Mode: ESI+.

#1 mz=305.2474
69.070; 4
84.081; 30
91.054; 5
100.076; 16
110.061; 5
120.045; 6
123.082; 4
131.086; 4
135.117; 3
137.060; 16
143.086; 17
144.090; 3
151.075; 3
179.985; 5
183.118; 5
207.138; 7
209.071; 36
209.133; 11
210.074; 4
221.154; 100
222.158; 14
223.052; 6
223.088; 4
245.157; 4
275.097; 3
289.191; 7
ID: By mass alone: 100.076 C5H10NO+, 84.081 C5H10N+. Possible markers: 84.081 (lysine or pipecolate immonium). RT = 20.7 min

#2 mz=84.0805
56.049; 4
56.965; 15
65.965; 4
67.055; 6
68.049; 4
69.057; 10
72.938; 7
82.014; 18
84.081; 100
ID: Composition C5H10N+; not identified further. A better scan would help confirm this. RT = 20.6 min

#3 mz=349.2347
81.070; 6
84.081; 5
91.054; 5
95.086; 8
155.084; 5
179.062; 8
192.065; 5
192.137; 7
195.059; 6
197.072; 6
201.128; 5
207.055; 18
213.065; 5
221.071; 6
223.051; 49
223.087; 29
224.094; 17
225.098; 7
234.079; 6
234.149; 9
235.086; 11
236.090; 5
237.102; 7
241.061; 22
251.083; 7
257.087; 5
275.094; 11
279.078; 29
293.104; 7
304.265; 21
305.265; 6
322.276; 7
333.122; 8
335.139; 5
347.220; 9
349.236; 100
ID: By mass alone: 95.086 C7H11+, 91.054 C7H7+, 84.081 C5H10N+, 81.070 C6H9+. RT = 20.7 min

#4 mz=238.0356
71.049; 4 C4H7O+
79.054; 4
81.070; 7 C6H9+
83.086; 4
93.070; 7 C7H9+
95.085; 3
107.086; 4 C8H11+
166.985; 4
167.994; 100 C7H6NS2+ loss of C4H6O
168.997; 7
169.990; 7
179.062; 5
207.056; 4
209.070; 5
211.087; 4
223.051; 13
223.087; 8
224.094; 5
238.036; 23 C11H12NOS2+ precursor
ID: Tentative composition C11H12NOS2+. RT = 20.9 min

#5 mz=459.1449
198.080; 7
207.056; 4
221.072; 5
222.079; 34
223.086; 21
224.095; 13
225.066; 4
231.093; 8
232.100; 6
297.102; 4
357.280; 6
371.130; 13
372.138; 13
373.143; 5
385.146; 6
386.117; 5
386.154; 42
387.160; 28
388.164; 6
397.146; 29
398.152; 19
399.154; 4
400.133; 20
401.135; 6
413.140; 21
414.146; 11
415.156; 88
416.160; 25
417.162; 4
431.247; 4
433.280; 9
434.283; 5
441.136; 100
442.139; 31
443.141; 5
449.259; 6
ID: Neutral losses: H2O to 441.136, CO2 to 415.156, CH2O2 to 413.140. Formula candidates: C28H19N4O3+ (score 0.60, explains 80%). The first would be C28H18N4O3 as [M+H]+. If C28H19N4O3+: fragments: 441.136 C28H17N4O2+, 415.156 C27H19N4O+, 413.140 C27H17N4O+, 397.146 C27H17N4+, 387.160 C26H19N4+, 385.146 C26H17N4+, 371.130 C25H15N4+, 231.093 C16H11N2+, 225.066 C13H9N2O2+, 223.086 C14H11N2O+, 221.072 C14H9N2O+. RT = 20.9 min

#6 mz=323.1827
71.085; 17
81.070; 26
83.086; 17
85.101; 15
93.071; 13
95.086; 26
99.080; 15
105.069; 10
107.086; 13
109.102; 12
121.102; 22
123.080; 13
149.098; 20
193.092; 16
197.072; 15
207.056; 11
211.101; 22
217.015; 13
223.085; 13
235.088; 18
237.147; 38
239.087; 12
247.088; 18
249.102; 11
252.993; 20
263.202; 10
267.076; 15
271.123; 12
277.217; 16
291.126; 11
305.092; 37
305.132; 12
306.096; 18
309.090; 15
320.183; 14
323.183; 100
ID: By mass alone: 121.102 C9H13+, 109.102 C8H13+, 107.086 C8H11+, 95.086 C7H11+, 85.101 C6H13+, 83.086 C6H11+, 81.070 C6H9+. RT = 20.7 min

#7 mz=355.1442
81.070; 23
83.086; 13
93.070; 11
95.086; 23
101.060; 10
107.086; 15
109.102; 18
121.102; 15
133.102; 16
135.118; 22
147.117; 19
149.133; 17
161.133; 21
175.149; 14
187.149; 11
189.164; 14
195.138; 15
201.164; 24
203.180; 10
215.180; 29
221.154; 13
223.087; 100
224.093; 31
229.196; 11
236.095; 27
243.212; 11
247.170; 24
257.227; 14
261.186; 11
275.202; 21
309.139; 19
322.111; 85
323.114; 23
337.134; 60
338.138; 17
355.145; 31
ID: Tentative composition C23H19N2O2+. RT = 20.9 min

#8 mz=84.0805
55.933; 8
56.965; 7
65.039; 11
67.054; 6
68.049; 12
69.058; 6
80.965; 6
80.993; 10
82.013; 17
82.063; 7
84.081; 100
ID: Tentative composition C5H10N+. RT = 20.6 min

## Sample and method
Organism or sample type: Pseudomonas aurantiaca
MS platform: maXis
Preparation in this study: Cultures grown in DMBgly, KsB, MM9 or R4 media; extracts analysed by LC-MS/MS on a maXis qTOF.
Medium: KsB
Strain: PB-St2
Data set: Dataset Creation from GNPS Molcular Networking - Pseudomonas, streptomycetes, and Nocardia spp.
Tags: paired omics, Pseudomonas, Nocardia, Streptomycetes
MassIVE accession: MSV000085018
